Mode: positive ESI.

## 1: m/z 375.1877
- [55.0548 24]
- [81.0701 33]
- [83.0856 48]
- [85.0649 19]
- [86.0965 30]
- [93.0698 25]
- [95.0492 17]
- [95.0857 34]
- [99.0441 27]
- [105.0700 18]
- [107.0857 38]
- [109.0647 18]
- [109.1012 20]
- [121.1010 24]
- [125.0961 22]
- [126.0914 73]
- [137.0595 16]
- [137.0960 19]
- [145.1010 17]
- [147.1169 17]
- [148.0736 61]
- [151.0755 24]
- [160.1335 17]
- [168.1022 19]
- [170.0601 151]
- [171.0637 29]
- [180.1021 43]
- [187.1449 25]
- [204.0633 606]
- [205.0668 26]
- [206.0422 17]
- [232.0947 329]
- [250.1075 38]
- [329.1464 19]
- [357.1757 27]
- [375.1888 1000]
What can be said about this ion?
By mass alone: 126.0914 C7H12NO+, 107.0857 C8H11+, 95.0857 C7H11+, 86.0965 C5H12N+, 83.0856 C6H11+, 81.0701 C6H9+. No confident formula. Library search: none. It comes off at 3.1 min.

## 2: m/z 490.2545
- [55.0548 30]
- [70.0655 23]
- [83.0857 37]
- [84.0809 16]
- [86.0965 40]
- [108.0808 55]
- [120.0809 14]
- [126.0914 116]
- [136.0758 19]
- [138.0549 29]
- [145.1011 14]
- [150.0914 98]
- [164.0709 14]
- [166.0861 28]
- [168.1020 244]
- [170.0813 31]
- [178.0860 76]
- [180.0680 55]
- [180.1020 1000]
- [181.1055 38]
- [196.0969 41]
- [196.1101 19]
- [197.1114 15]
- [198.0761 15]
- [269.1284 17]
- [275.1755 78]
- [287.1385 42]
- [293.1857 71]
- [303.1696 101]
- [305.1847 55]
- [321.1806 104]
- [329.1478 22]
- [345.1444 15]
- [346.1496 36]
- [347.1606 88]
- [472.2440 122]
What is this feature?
Mass differences fit H2O to 472.2440. Candidate ion formulas, none certain: C25H36N3O7+, score 0.79. If right, neutral C25H35N3O7, [M+H]+. Under C25H36N3O7+: peaks explained: 472.2440 C25H34N3O6+, 347.1606 C18H23N2O5+, 321.1806 C17H25N2O4+, 305.1847 C17H25N2O3+, 303.1696 C17H23N2O3+, 293.1857 C16H25N2O3+, 287.1385 C16H19N2O3+, 275.1755 C16H23N2O2+, 196.0969 C10H14NO3+, 180.1020 C10H14NO2+, 178.0860 C10H12NO2+, 168.1020 C9H14NO2+, 150.0914 C9H12NO+, 126.0914 C7H12NO+, 108.0808 C7H10N+, 86.0965 C5H12N+. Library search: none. It comes off at 3.1 min.

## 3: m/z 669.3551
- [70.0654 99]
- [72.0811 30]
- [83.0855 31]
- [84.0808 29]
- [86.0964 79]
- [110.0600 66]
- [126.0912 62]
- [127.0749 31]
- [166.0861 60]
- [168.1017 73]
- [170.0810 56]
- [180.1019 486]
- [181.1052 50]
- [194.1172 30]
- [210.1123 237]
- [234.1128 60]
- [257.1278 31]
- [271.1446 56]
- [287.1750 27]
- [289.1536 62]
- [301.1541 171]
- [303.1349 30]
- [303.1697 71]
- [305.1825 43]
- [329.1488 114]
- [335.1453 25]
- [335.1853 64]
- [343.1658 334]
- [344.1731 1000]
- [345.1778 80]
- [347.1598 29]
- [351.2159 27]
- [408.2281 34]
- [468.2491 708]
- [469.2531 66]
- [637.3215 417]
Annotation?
By mass alone: 126.0912 C7H12NO+, 110.0600 C6H8NO+, 86.0964 C5H12N+, 70.0654 C4H8N+. No confident formula. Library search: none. It comes off at 3.0 min.

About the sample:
Organism or sample type: Homo sapiens
MS platform: Q Exactive
Study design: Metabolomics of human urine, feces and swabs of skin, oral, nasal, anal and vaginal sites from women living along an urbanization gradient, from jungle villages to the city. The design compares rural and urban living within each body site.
Extract: ethanol-water (9:1)
Clinical group: healthy
Method: C18 positive ESI, Q Exactive
Material: feces
Data set: Amerindians UrbanizationGradient
MassIVE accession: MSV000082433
